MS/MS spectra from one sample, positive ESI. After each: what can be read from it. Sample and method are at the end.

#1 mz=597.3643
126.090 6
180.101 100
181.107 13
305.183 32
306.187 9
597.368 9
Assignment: [M+H]+ of C33H48N4O6, probably Stercobilinogen, CCC1C(=O)NC(Cc2[nH]c(Cc3[nH]c(CC4NC(=O)C(C)C4CC)c(C)c3CCC(=O)O)c(CCC(=O)O)c2C)C1C. RT = 288 s.
Possible structures for C33H48N4O6 [M+H]+ (probability): 0.70 Stercobilinogen, CCC1C(=O)NC(Cc2[nH]c(Cc3[nH]c(CC4NC(=O)C(C)C4CC)c(C)c3CCC(=O)O)c(CCC(=O)O)c2C)C1C | 0.30 not listed

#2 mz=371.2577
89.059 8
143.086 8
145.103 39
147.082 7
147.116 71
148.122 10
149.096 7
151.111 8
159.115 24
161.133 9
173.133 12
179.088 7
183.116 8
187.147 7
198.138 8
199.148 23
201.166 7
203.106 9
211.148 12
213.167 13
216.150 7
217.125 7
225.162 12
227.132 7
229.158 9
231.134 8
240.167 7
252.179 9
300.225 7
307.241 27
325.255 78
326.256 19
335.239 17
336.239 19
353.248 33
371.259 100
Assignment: Neutral losses: H2O to 353.248, CH2O2 + H2O to 307.241. Ion formula C24H35O3+; adduct and structure open. A better scan would help confirm this. RT = 306 s

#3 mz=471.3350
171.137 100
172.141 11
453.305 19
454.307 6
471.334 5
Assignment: Ranked ion formulas (unconfirmed): C27H43N4O3+ (66% of fragment height). RT = 295 s

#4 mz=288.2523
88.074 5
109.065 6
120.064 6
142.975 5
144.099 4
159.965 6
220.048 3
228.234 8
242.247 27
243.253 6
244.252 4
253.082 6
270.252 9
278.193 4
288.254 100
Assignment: Neutral losses: CH2O2 to 242.247. Likely formula C16H33NO3 ([M+H]+, ion C16H34NO3+). RT = 286 s

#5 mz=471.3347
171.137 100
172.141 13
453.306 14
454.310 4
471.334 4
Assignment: Ranked ion formulas (unconfirmed): C27H43N4O3+ (59% of fragment height). RT = 296 s

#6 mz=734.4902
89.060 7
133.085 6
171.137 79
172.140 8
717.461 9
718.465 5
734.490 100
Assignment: Neutral losses: NH3 to 717.461. [M+NH4]+ of C34H68O15, probably CCCCCCCC(=O)OCCOCCOCCOCCOCCOCCOCCOCCOCCOCCOCCOCCOCCO. RT = 301 s.
Possible structures for C34H68O15 [M+NH4]+ (probability): 0.74 CCCCCCCC(=O)OCCOCCOCCOCCOCCOCCOCCOCCOCCOCCOCCOCCOCCO | 0.04 CCCCC(CC)C(=O)OCCOCCOCCOCCOCCOCCOCCOCCOCCOCCOCCOCCOCCO | 0.22 not listed

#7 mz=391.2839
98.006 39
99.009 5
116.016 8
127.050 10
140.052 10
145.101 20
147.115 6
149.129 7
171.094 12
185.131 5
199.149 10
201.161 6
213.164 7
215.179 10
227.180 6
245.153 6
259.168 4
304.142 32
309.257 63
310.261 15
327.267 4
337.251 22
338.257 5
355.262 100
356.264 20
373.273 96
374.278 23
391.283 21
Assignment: Neutral losses: H2O to 373.273, 2 H2O to 355.262, 3 H2O to 337.251. [M+H]+ of C24H38O4; probably 12-Ketolithocholic acid, CC(CCC(=O)O)C1CCC2C3CCC4CC(O)CCC4(C)C3CC(=O)C12C or a near isomer. Class: Steroids and steroid derivatives. RT = 305 s.
Possible structures for C24H38O4 [M+H]+ (probability): 0.29 12-Ketolithocholic acid, CC(CCC(=O)O)C1CCC2C3CCC4CC(O)CCC4(C)C3CC(=O)C12C | 0.07 CC(CCC(=O)O)C1CCC2C3CCC4CCCCC4(C)C3C(=O)C(O)C12C | 0.04 3beta-Hydroxy-11-oxo-5beta-cholan-24-oic Acid, CC(CCC(=O)O)C1CCC2C3CCC4CC(O)CCC4(C)C3C(=O)CC12C | 0.04 3a,7k-chenodeoxy-cholic-acid, CC(CCC(=O)O)C1CCC2C3C(=O)CC4CC(O)CCC4(C)C3CCC12C | 0.04 7beta-Hydroxy-12-oxo-5beta-cholan-24-oic Acid, CC(CCC(=O)O)C1CCC2C3C(O)CC4CCCCC4(C)C3CC(=O)C12C | 0.52 not listed

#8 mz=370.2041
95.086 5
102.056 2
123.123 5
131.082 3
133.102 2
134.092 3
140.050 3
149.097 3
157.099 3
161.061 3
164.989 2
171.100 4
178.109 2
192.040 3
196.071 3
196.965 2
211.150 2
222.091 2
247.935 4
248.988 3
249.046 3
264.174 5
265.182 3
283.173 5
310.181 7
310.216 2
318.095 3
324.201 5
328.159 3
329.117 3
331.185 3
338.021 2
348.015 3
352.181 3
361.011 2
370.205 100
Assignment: Best ion formula, uncertain: C19H32NO4S+. A better scan would help confirm this. RT = 283 s

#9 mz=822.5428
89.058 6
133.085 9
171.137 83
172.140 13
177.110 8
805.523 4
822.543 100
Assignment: Best ion formula, uncertain: C38H80NO17+. This ion alone may not settle the call. RT = 302 s

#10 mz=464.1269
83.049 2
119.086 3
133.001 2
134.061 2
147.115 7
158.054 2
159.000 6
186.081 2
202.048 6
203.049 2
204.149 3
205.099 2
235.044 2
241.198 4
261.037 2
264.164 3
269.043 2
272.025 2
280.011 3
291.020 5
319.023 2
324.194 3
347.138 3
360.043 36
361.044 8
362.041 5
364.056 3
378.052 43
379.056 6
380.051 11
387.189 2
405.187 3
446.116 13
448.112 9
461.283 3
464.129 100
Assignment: Neutral losses: H2O to 446.116. Peaks explained: 378.052 C18H14ClFNO5+, 360.043 C18H12ClFNO4+. Likely formula C23H23ClFNO6 ([M+H]+, ion C23H24ClFNO6+). RT = 289 s.
Possible structures for C23H23ClFNO6 [M+H]+ (probability): 0.30 COc1cc2c(cc1Cc1ccc(O)c(Cl)c1F)c(=O)c(C(=O)O)cn2C(CO)C(C)C | 0.12 COc1cc2c(cc1C(O)c1cccc(Cl)c1F)c(=O)c(C(=O)O)cn2C(CO)C(C)C | 0.09 COc1cc2c(cc1Cc1cc(O)cc(Cl)c1F)c(=O)c(C(=O)O)cn2C(CO)C(C)C | 0.05 COc1cc2c(cc1Cc1c(O)ccc(Cl)c1F)c(=O)c(C(=O)O)cn2C(CO)C(C)C | 0.04 COc1c(Cc2cccc(Cl)c2F)cc2c(=O)c(C(=O)O)cn(C(CO)C(C)C)c2c1O | 0.40 not listed

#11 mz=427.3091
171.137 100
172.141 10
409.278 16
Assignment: Ranked ion formulas (unconfirmed): C22H43N4O2S+ (64% of fragment height). RT = 293 s

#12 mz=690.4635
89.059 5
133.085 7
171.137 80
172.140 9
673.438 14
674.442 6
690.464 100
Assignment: Neutral losses: NH3 to 673.438. Peaks explained: 673.438 C32H65O14+, 171.137 C10H19O2+, 133.085 C6H13O3+, 89.059 C4H9O2+. [M+NH4]+ of C32H64O14, probably CCCCCCCC(=O)OCCOCCOCCOCCOCCOCCOCCOCCOCCOCCOCCOCCO. RT = 300 s.
Possible structures for C32H64O14 [M+NH4]+ (probability): 0.78 CCCCCCCC(=O)OCCOCCOCCOCCOCCOCCOCCOCCOCCOCCOCCOCCO | 0.22 not listed

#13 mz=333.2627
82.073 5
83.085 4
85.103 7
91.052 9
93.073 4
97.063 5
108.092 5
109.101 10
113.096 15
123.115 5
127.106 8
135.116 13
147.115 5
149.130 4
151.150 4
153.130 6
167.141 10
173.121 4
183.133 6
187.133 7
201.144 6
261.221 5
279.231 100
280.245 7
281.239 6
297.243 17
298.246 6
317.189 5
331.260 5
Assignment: Neutral losses: 2 H2O to 297.243, 3 H2O to 279.231. Likely formula C18H36O5 ([M+H]+, ion C18H37O5+). RT = 285 s.
Possible structures for C18H36O5 [M+H]+ (probability): 0.18 Isophloionolic acid, O=C(O)CCCCCCCC(O)C(O)CCCCCCCCO | 0.10 9,10,13-trihydroxystearic acid, CCCCCC(O)CCC(O)C(O)CCCCCCCC(=O)O | 0.08 9,10,12-trihydroxyoctadecanoic acid, CCCCCCC(O)CC(O)C(O)CCCCCCCC(=O)O | 0.03 9,11,12-trihydroxyoctadecanoic acid, CCCCCCC(O)C(O)CC(O)CCCCCCCC(=O)O | 0.61 not listed

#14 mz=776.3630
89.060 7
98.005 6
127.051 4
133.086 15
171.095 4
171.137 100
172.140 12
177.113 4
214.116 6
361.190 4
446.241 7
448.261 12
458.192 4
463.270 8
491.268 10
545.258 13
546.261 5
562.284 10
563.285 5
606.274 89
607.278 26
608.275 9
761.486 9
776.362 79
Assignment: [M+H]+ of C40H53N7O5S2, probably Cobicistat, CC(C)c1nc(CN(C)C(=O)NC(CCN2CCOCC2)C(=O)NC(CCC(Cc2ccccc2)NC(=O)OCc2cncs2)Cc2ccccc2)cs1. RT = 302 s.
Possible structures for C40H53N7O5S2 [M+H]+ (probability): 0.87 Cobicistat, CC(C)c1nc(CN(C)C(=O)NC(CCN2CCOCC2)C(=O)NC(CCC(Cc2ccccc2)NC(=O)OCc2cncs2)Cc2ccccc2)cs1 | 0.13 not listed

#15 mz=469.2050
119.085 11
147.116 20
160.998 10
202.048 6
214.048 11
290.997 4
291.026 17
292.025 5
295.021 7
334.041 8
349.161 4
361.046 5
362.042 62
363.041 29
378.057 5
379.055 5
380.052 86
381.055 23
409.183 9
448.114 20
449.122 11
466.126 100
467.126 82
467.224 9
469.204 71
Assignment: Best ion formula, uncertain: C21H34NaO10+. A better scan would help confirm this. Some main peaks are unassigned, so the spectrum may be mixed. RT = 291 s

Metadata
Organism or sample type: Homo sapiens
Acquired on: maXis impact HD
Study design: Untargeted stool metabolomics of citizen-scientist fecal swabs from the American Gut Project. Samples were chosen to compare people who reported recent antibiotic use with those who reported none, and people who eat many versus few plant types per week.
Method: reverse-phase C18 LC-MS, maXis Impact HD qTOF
Material: stool (fecal swab)
Extract: 90% ethanol-water
Title: American Gut Phase 1 - Metabolomics
Keywords: human, stool, fecal, metabolome
